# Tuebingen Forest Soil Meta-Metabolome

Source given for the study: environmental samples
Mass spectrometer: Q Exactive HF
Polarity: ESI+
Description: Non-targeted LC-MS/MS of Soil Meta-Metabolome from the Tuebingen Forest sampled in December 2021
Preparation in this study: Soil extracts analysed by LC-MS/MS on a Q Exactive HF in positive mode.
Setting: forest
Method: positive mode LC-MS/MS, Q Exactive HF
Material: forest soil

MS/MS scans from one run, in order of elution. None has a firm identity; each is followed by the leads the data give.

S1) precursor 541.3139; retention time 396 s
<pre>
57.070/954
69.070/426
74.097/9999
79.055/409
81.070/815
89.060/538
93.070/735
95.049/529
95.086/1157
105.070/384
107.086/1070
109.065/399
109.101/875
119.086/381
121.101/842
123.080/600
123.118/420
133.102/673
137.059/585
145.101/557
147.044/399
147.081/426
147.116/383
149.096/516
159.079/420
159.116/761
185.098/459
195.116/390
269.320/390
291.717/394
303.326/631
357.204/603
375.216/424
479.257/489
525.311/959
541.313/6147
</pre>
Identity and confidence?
By mass alone: 149.096 C10H13O+, 123.080 C8H11O+, 109.101 C8H13+, 107.086 C8H11+, 95.086 C7H11+, 95.049 C6H7O+, 93.070 C7H9+, 89.060 C4H9O2+, 81.070 C6H9+. No confident formula. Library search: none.

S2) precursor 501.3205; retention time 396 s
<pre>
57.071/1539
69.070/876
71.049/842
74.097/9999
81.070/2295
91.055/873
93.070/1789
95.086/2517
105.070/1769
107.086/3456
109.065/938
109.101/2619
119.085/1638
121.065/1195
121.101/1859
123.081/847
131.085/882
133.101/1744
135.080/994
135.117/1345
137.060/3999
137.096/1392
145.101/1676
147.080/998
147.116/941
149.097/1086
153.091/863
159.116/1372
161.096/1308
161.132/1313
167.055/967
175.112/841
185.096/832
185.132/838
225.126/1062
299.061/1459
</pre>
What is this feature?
Ion formula C30H45O6+; adduct and structure open. Confidence 0.97.
Peak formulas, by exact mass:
  m/z 57.071 C4H9+
  m/z 69.070 C5H9+
  m/z 71.049 C4H7O+
  m/z 81.070 C6H9+
  m/z 91.055 C7H7+
  m/z 93.070 C7H9+
  m/z 95.086 C7H11+
  m/z 105.070 C8H9+
  m/z 107.086 C8H11+
  m/z 109.065 C7H9O+
  m/z 109.101 C8H13+
  m/z 119.085 C9H11+
  m/z 121.065 C8H9O+
  m/z 123.081 C8H11O+
  m/z 131.085 C10H11+
  m/z 135.080 C9H11O+
  m/z 137.060 C8H9O2+
  m/z 137.096 C9H13O+
  m/z 147.080 C10H11O+
  m/z 149.097 C10H13O+
  m/z 153.091 C9H13O2+
  m/z 161.096 C11H13O+
  m/z 161.132 C12H17+
  m/z 167.055 C5H11O6+
  m/z 175.112 C12H15O+
  m/z 185.096 C13H13O+

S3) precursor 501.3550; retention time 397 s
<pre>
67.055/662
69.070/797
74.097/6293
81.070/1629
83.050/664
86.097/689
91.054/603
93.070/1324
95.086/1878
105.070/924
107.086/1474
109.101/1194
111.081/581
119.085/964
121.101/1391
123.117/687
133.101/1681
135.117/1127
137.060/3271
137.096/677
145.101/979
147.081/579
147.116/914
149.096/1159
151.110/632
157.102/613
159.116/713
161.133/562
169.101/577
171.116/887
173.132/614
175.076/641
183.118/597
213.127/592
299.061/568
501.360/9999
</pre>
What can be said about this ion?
By mass alone: 169.101 C13H13+, 161.133 C12H17+, 157.102 C12H13+, 137.096 C9H13O+, 137.060 C8H9O2+, 119.085 C9H11+, 111.081 C7H11O+, 109.101 C8H13+, 107.086 C8H11+, 105.070 C8H9+, 95.086 C7H11+, 93.070 C7H9+, 91.054 C7H7+, 86.097 C5H12N+, 83.050 C5H7O+, 81.070 C6H9+, 74.097 C4H12N+. No confident formula. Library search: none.

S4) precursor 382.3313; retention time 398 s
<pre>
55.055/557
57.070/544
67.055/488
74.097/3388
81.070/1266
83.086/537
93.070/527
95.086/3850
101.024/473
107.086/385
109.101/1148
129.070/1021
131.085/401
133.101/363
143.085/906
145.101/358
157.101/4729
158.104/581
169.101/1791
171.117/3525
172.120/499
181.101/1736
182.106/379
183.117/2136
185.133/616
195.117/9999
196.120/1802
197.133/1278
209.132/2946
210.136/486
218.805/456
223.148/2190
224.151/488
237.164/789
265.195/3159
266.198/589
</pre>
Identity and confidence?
Tentative composition C23H44NO3+. Confidence 0.85.
Peak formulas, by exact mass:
  m/z 55.055 C4H7+
  m/z 57.070 C4H9+
  m/z 67.055 C5H7+
  m/z 74.097 C4H12N+
  m/z 81.070 C6H9+
  m/z 83.086 C6H11+
  m/z 93.070 C7H9+
  m/z 95.086 C7H11+
  m/z 101.024 C4H5O3+
  m/z 109.101 C8H13+
  m/z 129.070 C10H9+
  m/z 131.085 C10H11+
  m/z 143.085 C11H11+
  m/z 157.101 C12H13+
  m/z 169.101 C13H13+
  m/z 171.117 C13H15+
  m/z 183.117 C14H15+
  m/z 185.133 C14H17+
  m/z 197.133 C15H17+

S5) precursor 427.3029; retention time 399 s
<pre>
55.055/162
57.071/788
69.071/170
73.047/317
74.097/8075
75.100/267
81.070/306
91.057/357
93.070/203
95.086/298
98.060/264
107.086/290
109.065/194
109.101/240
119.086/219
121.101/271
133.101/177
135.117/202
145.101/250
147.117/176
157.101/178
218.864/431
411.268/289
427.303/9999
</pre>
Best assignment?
Ion formula C22H44NaO6+; adduct and structure open. This ion alone may not settle the call.

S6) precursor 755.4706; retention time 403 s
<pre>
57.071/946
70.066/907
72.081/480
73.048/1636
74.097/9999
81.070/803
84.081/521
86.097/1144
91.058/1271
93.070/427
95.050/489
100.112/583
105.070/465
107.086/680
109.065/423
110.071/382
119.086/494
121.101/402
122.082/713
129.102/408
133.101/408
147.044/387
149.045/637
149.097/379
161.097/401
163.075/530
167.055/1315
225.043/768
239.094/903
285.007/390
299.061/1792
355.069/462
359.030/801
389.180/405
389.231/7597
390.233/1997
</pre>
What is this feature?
By mass alone: 149.045 C5H9O5+, 122.082 C4H12NO3+, 107.086 C8H11+, 100.112 C6H14N+, 86.097 C5H12N+, 84.081 C5H10N+, 81.070 C6H9+. No confident formula. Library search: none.

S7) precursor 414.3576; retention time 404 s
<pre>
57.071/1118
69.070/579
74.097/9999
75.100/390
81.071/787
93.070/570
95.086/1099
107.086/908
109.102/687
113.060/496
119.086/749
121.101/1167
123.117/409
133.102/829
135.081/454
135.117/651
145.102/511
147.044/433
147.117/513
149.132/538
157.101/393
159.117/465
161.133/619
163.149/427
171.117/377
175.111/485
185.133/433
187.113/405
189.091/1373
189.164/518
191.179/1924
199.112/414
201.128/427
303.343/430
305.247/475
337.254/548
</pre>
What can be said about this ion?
Tentative composition C24H48NO4+. Confidence 0.84.
Peak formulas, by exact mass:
  m/z 57.071 C4H9+
  m/z 69.070 C5H9+
  m/z 81.071 C6H9+
  m/z 93.070 C7H9+
  m/z 95.086 C7H11+
  m/z 107.086 C8H11+
  m/z 109.102 C8H13+
  m/z 113.060 C6H9O2+
  m/z 119.086 C9H11+
  m/z 135.081 C9H11O+
  m/z 149.132 C11H17+
  m/z 161.133 C12H17+
  m/z 163.149 C12H19+
  m/z 185.133 C14H17+
  m/z 187.113 C13H15O+
  m/z 189.164 C14H21+
  m/z 191.179 C14H23+
  m/z 201.128 C14H17O+

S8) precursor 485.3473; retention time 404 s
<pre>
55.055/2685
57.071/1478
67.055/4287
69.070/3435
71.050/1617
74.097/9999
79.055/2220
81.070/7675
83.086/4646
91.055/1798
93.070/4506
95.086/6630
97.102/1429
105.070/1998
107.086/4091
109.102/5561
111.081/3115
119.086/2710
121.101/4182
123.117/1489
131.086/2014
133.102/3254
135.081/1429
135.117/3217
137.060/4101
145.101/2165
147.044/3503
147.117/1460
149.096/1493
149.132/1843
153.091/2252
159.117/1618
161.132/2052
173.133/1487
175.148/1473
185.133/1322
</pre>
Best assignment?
By mass alone: 173.133 C13H17+, 161.132 C12H17+, 149.132 C11H17+, 149.096 C10H13O+, 137.060 C8H9O2+, 135.081 C9H11O+, 131.086 C10H11+, 119.086 C9H11+, 111.081 C7H11O+, 109.102 C8H13+, 107.086 C8H11+, 105.070 C8H9+, 97.102 C7H13+, 95.086 C7H11+, 93.070 C7H9+, 91.055 C7H7+, 83.086 C6H11+, 81.070 C6H9+, 79.055 C6H7+. Often a marker: 91.055 (benzyl or tropylium); isomers are possible. No confident formula. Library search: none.

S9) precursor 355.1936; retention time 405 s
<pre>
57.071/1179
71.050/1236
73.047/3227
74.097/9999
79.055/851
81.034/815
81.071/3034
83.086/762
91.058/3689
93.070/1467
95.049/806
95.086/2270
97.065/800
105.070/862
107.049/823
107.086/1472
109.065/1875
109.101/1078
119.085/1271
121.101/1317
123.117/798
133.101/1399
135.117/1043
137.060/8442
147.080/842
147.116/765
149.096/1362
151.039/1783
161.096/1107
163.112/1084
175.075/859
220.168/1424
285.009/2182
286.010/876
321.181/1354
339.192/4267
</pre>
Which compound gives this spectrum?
By mass alone: 163.112 C11H15O+, 151.039 C8H7O3+, 149.096 C10H13O+, 137.060 C8H9O2+, 119.085 C9H11+, 109.101 C8H13+, 109.065 C7H9O+, 107.086 C8H11+, 107.049 C7H7O+, 105.070 C8H9+, 97.065 C6H9O+, 95.086 C7H11+, 95.049 C6H7O+, 93.070 C7H9+, 83.086 C6H11+, 74.097 C4H12N+. No confident formula. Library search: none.

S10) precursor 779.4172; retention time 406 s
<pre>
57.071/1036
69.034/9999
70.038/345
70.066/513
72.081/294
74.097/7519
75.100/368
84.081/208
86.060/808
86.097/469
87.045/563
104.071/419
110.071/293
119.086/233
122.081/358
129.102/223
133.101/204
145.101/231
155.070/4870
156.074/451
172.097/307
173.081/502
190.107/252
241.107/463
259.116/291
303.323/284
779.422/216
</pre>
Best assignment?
By mass alone: 173.081 C8H13O4+, 155.070 C8H11O3+, 86.060 C4H8NO+. No confident formula. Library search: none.

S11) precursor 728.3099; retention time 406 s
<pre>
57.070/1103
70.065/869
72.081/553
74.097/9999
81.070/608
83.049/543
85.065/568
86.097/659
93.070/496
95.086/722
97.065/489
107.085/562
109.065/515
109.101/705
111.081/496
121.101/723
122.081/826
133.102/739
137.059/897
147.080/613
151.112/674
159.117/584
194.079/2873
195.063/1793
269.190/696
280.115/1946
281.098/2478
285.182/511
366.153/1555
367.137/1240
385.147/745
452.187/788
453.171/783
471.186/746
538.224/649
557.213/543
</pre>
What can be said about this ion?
By mass alone: 151.112 C10H15O+, 147.080 C10H11O+, 122.081 C4H12NO3+, 109.101 C8H13+, 109.065 C7H9O+, 107.085 C8H11+, 95.086 C7H11+, 86.097 C5H12N+, 85.065 C5H9O+, 83.049 C5H7O+, 81.070 C6H9+, 74.097 C4H12N+, 72.081 C4H10N+, 70.065 C4H8N+, 57.070 C4H9+. No confident formula. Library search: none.

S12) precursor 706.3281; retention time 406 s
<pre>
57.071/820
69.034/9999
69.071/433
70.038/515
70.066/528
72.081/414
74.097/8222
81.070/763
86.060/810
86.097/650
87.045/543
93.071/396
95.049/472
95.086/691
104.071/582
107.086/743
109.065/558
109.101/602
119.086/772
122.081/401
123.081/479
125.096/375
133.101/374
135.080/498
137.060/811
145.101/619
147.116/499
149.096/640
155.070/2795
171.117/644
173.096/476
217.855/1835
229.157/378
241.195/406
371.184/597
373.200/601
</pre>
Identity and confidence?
Tentative composition C32H52NO16+. Confidence 0.63.
Peak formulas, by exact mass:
  m/z 57.071 C4H9+
  m/z 69.034 C4H5O+
  m/z 69.071 C5H9+
  m/z 81.070 C6H9+
  m/z 87.045 C4H7O2+
  m/z 95.049 C6H7O+
  m/z 95.086 C7H11+
  m/z 107.086 C8H11+
  m/z 109.065 C7H9O+
  m/z 109.101 C8H13+
  m/z 119.086 C9H11+
  m/z 123.081 C8H11O+
  m/z 135.080 C9H11O+
  m/z 137.060 C8H9O2+
  m/z 149.096 C10H13O+
  m/z 155.070 C8H11O3+
  m/z 171.117 C13H15+
  m/z 173.096 C12H13O+
  m/z 241.195 C18H25+
  m/z 373.200 C22H29O5+

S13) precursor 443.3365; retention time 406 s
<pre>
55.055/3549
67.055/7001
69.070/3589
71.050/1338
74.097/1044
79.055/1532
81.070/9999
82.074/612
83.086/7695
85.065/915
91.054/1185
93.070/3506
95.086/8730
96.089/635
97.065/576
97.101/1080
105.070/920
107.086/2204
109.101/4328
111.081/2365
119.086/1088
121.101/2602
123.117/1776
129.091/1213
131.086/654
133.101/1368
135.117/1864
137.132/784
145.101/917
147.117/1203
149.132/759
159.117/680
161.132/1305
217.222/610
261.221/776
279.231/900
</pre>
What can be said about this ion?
By mass alone: 161.132 C12H17+, 149.132 C11H17+, 137.132 C10H17+, 131.086 C10H11+, 129.091 C7H13O2+, 119.086 C9H11+, 111.081 C7H11O+, 109.101 C8H13+, 107.086 C8H11+, 105.070 C8H9+, 97.101 C7H13+, 97.065 C6H9O+, 95.086 C7H11+, 93.070 C7H9+, 91.054 C7H7+, 85.065 C5H9O+, 83.086 C6H11+, 81.070 C6H9+, 79.055 C6H7+, 74.097 C4H12N+. No confident formula. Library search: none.

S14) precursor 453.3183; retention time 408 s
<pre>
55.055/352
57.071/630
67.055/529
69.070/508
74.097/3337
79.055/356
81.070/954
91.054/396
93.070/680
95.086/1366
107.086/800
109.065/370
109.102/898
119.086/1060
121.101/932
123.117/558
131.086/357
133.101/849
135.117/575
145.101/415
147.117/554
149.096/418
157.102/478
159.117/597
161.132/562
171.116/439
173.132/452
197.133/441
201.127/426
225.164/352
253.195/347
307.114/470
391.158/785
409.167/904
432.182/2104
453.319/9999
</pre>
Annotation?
By mass alone: 173.132 C13H17+, 161.132 C12H17+, 157.102 C12H13+, 149.096 C10H13O+, 131.086 C10H11+, 119.086 C9H11+, 109.102 C8H13+, 109.065 C7H9O+, 107.086 C8H11+, 95.086 C7H11+, 93.070 C7H9+, 91.054 C7H7+, 79.055 C6H7+. No confident formula. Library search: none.

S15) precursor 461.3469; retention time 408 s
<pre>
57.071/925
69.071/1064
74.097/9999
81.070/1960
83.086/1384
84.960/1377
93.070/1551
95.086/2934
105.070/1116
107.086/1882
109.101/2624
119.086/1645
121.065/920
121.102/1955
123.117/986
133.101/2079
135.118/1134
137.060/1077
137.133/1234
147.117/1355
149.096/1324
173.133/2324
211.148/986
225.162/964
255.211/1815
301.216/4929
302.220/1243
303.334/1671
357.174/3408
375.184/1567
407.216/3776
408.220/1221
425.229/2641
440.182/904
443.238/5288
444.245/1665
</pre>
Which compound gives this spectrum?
By mass alone: 173.133 C13H17+, 149.096 C10H13O+, 137.133 C10H17+, 121.065 C8H9O+, 119.086 C9H11+, 109.101 C8H13+, 107.086 C8H11+, 105.070 C8H9+, 93.070 C7H9+. No confident formula. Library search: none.

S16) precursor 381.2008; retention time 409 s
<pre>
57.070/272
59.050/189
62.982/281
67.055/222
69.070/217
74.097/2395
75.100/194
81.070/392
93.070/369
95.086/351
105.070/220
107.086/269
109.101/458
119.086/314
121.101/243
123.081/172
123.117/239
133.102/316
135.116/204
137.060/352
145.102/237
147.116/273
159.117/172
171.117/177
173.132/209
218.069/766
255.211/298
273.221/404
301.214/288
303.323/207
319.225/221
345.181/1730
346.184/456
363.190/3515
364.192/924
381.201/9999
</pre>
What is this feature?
Losses from the precursor: H2O to 363.190, 2 H2O to 345.181. By mass alone: 173.132 C13H17+, 171.117 C13H15+, 137.060 C8H9O2+, 119.086 C9H11+, 109.101 C8H13+, 107.086 C8H11+, 105.070 C8H9+, 95.086 C7H11+, 93.070 C7H9+, 81.070 C6H9+, 69.070 C5H9+, 59.050 C3H7O+. No confident formula. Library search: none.
